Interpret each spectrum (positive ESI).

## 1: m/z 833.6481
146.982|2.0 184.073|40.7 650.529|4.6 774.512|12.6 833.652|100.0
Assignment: Fragments: 650.529 C39H73NO4P+, 184.073 C5H15NO4P+. Tentatively the lipid SM 44:6;O2 (C49H89N2O6P, [M+H]+). Confidence 0.60. Eluted at 397 s.

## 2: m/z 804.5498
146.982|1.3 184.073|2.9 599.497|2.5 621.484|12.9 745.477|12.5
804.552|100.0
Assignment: Precursor loses C3H9N to 745.477. Assigned ions: 745.477 C41H71NaO8P+, 146.982 C2H5NaO4P+. C44H80NNaO8P+; most likely C44H80NO8P as [M+Na]+. No structure assigned. Likely class: Glycerophospholipids. Confidence 0.74. Eluted at 362 s.

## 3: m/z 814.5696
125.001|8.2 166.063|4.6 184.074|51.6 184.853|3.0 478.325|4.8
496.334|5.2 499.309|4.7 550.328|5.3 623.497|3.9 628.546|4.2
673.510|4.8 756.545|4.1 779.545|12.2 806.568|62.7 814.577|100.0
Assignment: Ion formula probably C46H82NNaO7P+. This spectrum alone may not be enough to confirm it. Eluted at 364 s.

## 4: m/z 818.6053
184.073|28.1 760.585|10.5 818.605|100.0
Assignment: C48H85NO7P+; most likely C48H84NO7P as [M+H]+. No structure assigned. A better scan would help confirm this. Confidence 0.76. Eluted at 397 s.

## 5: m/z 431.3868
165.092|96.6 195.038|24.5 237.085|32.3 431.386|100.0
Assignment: Likely alpha-Tocopherol, Cc1c(C)c2c(c(C)c1O)CCC(C)(CCCC(C)CCCC(C)CCCC(C)C)O2 or a close isomer (C29H50O2, [M+H]+). Likely class: Prenol lipids. Confidence 0.74. Eluted at 398 s.
Ranked candidates for C29H50O2 [M+H]+: alpha-Tocopherol, Cc1c(C)c2c(c(C)c1O)CCC(C)(CCCC(C)CCCC(C)CCCC(C)C)O2: 0.19; Cc1c(C)c2c(c(C)c1O)OCC(C)(CCCC(C)CCCC(C)CCCC(C)C)C2: 0.12; COc1cc2c(c(C)c1C)OC(C)(CCCC(C)CCCC(C)CCCC(C)C)CC2: 0.08; Cc1c(C)c2c(c(C)c1O)CC(CCCC(C)CCCC(C)CCCC(C)C)C(C)O2: 0.08; 2-hexadecyl-2,5,7,8-tetramethyl-3,4-dihydrochromen-6-ol, CCCCCCCCCCCCCCCCC1(C)CCc2c(C)c(O)c(C)c(C)c2O1: 0.04; none of these: 0.49

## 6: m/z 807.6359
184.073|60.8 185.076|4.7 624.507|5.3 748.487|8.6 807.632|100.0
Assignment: Tentatively the lipid SM 42:5;O2 (C47H87N2O6P, [M+H]+). Confidence 0.69. Eluted at 395 s.

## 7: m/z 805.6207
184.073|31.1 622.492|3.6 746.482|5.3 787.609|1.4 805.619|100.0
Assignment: C47H86N2O6P+; most likely C47H85N2O6P as [M+H]+. No structure assigned. A better scan would help confirm this. Confidence 0.82. Eluted at 362 s.

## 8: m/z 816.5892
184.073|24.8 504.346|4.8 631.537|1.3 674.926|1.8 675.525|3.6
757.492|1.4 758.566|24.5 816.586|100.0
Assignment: Ion formula probably C46H84NNaO7P+. This ion alone may not settle the call. Confidence 0.86. Eluted at 382 s.

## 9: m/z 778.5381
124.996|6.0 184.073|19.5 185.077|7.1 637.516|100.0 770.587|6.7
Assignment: Composition C44H77NO8P+; not identified further. Eluted at 397 s.

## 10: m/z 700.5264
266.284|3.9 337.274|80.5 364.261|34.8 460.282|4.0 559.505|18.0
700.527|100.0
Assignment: Main product ions: 460.282 C23H43NO6P+, 364.261 C18H39NO4P+, 337.274 C21H37O3+. Tentatively the lipid PE O-34:3 (C39H74NO7P, [M+H]+). Confidence 0.58. Eluted at 403 s.

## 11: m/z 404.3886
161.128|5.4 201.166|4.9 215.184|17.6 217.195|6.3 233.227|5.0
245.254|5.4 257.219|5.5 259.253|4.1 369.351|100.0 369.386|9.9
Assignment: Composition C27H50NO+; not identified further. A better scan would help confirm this. Confidence 0.95. Eluted at 360 s.

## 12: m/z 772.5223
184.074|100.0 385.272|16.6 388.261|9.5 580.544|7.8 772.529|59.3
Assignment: Ion formula probably C45H75NO7P+. A better scan would help confirm this. Confidence 0.53. Eluted at 381 s.

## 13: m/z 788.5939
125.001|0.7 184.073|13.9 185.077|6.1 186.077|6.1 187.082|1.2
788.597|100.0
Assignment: Ion formula probably C47H83NO6P+. This ion alone may not settle the call. Confidence 0.59. Eluted at 384 s.

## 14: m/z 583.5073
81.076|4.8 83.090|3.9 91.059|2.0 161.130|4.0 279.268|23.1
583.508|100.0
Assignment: Candidate ion formulas, none certain: C39H67O3+ 0.19. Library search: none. Eluted at 403 s.

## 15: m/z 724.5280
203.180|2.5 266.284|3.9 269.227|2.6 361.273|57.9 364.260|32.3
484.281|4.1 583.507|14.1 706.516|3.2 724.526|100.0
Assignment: Main product ions: 583.507 C39H67O3+, 484.281 C25H43NO6P+, 364.260 C18H39NO4P+, 361.273 C23H37O3+. Tentatively the lipid PE O-36:5 (C41H74NO7P, [M+H]+). Confidence 0.59. Eluted at 398 s.

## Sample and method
Source given for the study: Homo sapiens/Rattus norvegicus
Study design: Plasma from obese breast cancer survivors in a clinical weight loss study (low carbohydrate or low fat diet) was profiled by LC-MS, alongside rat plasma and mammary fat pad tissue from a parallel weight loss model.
Run details: method: QTOF positive mode
Title: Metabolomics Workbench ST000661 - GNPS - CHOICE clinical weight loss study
